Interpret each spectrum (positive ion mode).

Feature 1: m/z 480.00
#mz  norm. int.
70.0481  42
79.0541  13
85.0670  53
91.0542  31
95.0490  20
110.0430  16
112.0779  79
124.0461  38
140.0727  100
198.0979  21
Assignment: Likely inorganic or metal-containing ion. This scan alone may not settle the call. Retention time: 371 s.

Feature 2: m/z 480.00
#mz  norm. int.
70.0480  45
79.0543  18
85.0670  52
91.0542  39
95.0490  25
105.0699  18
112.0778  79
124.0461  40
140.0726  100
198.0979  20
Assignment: Likely inorganic or metal-containing ion. This scan alone may not settle the call. Retention time: 371 s.

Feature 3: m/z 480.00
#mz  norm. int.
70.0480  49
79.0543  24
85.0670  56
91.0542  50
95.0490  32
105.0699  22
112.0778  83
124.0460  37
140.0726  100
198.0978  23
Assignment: Likely inorganic or metal-containing ion. This scan alone may not settle the call. Retention time: 371 s.

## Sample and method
Organism listed for the study: Water
Study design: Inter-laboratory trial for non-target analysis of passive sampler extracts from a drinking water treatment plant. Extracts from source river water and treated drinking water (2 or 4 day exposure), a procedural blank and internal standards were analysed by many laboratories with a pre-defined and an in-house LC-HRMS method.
Material: drinking water passive sampler extract
Method: in-house method, reversed-phase LC-HRMS
Tags: Network
MassIVE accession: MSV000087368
